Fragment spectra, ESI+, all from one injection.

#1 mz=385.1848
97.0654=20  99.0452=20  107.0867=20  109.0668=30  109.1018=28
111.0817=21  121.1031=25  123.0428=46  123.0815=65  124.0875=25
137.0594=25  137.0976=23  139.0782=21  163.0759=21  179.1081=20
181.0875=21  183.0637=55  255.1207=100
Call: Low-mass fragments fit 121.1031 C9H13+. Tentative formulas, best first: C17H30NaO8+ 0.16. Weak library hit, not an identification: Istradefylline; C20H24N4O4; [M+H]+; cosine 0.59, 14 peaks. RT = 10.9 min

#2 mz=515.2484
97.0658=52(C6H9O+)  109.1027=30(C8H13+)  123.0425=100  123.0821=78  124.0860=32
137.0591=52  169.0872=30(C9H13O3+)  179.1078=31  181.0851=81  183.0656=33
195.1001=32  197.0801=71  209.0796=51  223.0956=33  237.1124=47
255.1243=70  256.2657=32  267.1229=42
Call: Tentative composition C21H35N6O9+. This spectrum alone may not be enough to confirm it. Confidence 0.52. RT = 10.4 min

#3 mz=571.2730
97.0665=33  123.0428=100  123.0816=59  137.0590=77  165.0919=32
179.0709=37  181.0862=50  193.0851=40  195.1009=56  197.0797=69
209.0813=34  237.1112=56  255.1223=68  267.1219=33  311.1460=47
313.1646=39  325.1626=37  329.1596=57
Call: Unknown. RT = 10.4 min

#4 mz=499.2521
109.1029=34(C8H13+)  123.0434=100  123.0816=81  124.0878=43  137.0582=37
177.0899=33(C9H14NaO2+)  179.0695=31(C8H12NaO3+)  179.1069=33  181.0863=46  183.0660=30
195.1006=56  197.0812=41  209.0796=37  223.0964=37  237.1109=47
251.1256=35(C12H20NaO4+)  255.1205=53  295.1524=39(C14H24NaO5+)
Call: Tentative composition C23H40NaO10+. Confidence 0.56. RT = 10.5 min

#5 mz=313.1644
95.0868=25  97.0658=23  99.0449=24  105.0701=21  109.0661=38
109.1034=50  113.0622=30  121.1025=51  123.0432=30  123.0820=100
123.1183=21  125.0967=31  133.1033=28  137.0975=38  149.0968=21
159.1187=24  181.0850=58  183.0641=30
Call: Low-mass fragments fit 109.1034 C8H13+. Tentative formulas, best first: C14H26NaO6+ 0.10. RT = 10.9 min

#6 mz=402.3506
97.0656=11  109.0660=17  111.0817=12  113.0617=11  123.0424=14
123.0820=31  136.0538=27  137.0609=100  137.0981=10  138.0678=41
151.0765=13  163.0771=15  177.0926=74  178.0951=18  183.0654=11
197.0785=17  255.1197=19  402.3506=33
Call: Tentative formulas, best first: C25H44N3O+ 0.18. RT = 10.5 min

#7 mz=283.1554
95.0877=34(C7H11+ (C8H12O5 lost))  97.0665=20(C6H9O+ (C9H14O4 lost))  105.0725=16(C8H9+ (C7H14O5 lost))  109.0670=21(C7H9O+ (C8H14O4 lost))  109.1031=43(C8H13+ (C7H10O5 lost))
111.0465=17(C6H7O2+ (C9H16O3 lost))  113.0619=19(C6H9O2+ (C9H14O3 lost))  119.0860=19(C9H11+ (C6H12O5 lost))  121.1049=15  123.0815=100
124.0842=16  127.0774=18(C7H11O2+ (C8H12O3 lost))  133.1028=17(C10H13+ (C5H10O5 lost))  137.0975=45(C9H13O+ (C6H10O4 lost))  139.0771=15(C8H11O2+ (C7H12O3 lost))
147.1182=19(C11H15+ (C4H8O5 lost))  161.1351=16(C12H17+ (C3H6O5 lost))  165.0939=19(C10H13O2+ (C5H10O3 lost))
Call: Likely artemisinin, CC1CCC2C(C)C(=O)OC3OC4(C)CCC1C32OO4 (C15H22O5, [M+H]+). Confidence 0.71. RT = 10.6 min.
Structure candidates for C15H22O5 [M+H]+, most likely first: artemisinin, CC1CCC2C(C)C(=O)OC3OC4(C)CCC1C32OO4, p=0.71; CC1CCC2CC(=O)OC3(C)OC4(C)CCC1C23OO4, p=0.05; CC1CCC23OOC(C)(O2)C2OC3(C1)C(C)C(=O)C2C, p=0.04; CC1COC2OC3(C)CCC4C(C)C(=O)CC1C24OO3, p=0.03; other, p=0.17

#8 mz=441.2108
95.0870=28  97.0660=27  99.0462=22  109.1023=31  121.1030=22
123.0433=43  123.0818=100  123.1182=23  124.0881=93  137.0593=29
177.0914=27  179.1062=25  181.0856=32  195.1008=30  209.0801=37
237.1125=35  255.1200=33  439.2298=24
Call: Tentative formulas, best first: C20H34NaO9+ 0.11. RT = 10.7 min

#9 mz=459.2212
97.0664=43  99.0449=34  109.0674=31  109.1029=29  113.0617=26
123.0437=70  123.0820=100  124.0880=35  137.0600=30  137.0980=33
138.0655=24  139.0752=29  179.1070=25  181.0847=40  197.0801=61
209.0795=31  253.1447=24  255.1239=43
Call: Low-mass fragments fit 109.1029 C8H13+. RT = 10.5 min

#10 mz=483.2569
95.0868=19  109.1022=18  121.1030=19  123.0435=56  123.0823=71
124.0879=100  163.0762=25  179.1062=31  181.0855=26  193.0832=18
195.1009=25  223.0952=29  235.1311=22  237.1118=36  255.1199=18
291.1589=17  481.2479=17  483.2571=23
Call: Low-mass fragments fit 121.1030 C9H13+. RT = 10.8 min

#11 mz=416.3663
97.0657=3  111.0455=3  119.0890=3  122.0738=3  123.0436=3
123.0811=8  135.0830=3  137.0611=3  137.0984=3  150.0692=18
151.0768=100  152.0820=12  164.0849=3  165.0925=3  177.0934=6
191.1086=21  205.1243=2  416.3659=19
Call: Tentative formulas, best first: C26H46N3O+ 0.24. RT = 10.7 min

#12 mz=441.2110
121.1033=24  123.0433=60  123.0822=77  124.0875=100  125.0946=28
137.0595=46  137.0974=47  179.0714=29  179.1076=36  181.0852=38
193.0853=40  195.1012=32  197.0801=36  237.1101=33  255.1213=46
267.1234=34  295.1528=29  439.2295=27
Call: Mass differences fit C6H10O4 to 295.1528. Low-mass fragments fit 121.1033 C9H13+. Tentative formulas, best first: C20H34NaO9+ 0.11. RT = 10.7 min

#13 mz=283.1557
93.0710=21(C7H9+ (C8H14O5 lost))  95.0872=17(C7H11+ (C8H12O5 lost))  105.0719=18(C8H9+ (C7H14O5 lost))  109.0664=27(C7H9O+ (C8H14O4 lost))  109.1024=37(C8H13+ (C7H10O5 lost))
111.0451=23(C6H7O2+ (C9H16O3 lost))  111.0832=20(C7H11O+ (C8H12O4 lost))  119.0856=34(C9H11+ (C6H12O5 lost))  121.1019=25(C9H13+ (C6H10O5 lost))  123.0819=100
125.0600=16(C7H9O2+ (C8H14O3 lost))  133.1035=24(C10H13+ (C5H10O5 lost))  137.0982=30(C9H13O+ (C6H10O4 lost))  139.1150=19(C9H15O+ (C6H8O4 lost))  149.0969=21(C10H13O+ (C5H10O4 lost))
149.1338=17(C11H17+ (C4H6O5 lost))  151.0777=21(C9H11O2+ (C6H12O3 lost))  151.1122=17(C10H15O+ (C5H8O4 lost))
Call: Likely artemisinin, CC1CCC2C(C)C(=O)OC3OC4(C)CCC1C32OO4 (C15H22O5, [M+H]+). Confidence 0.71. RT = 10.6 min.
Structure candidates for C15H22O5 [M+H]+, most likely first: artemisinin, CC1CCC2C(C)C(=O)OC3OC4(C)CCC1C32OO4, p=0.71; CC1CCC2CC(=O)OC3(C)OC4(C)CCC1C23OO4, p=0.05; CC1CCC23OOC(C)(O2)C2OC3(C1)C(C)C(=O)C2C, p=0.04; CC1COC2OC3(C)CCC4C(C)C(=O)CC1C24OO3, p=0.03; other, p=0.17

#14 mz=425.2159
109.1034=29(C8H13+)  121.1021=26(C9H13+)  123.0437=40  123.0826=61  123.1179=26(C9H15+)
124.0879=100  137.0969=29  139.0761=20  179.0700=23(C8H12NaO3+)  179.1079=34
181.0841=22(C8H14NaO3+)  183.0644=26(C7H12NaO4+)  195.1000=22  209.0781=22  223.0961=21(C10H16NaO4+)
235.1309=20(C12H20NaO3+ (C8H14O5 lost))  237.1110=45  295.1554=27
Call: Tentative composition C20H34NaO8+. This spectrum alone may not be enough to confirm it. Confidence 0.60. RT = 10.8 min

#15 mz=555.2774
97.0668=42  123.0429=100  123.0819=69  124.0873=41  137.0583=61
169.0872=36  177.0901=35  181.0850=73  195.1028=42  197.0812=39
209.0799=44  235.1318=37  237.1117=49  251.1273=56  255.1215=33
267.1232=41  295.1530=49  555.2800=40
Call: No annotation. RT = 10.5 min

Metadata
Source: Vigna unguiculata
Mass spectrometer: maXis
Sample metadata: strain: TUKARA; extract: methanol
Dataset: legume consumption untargeted MS data
Repository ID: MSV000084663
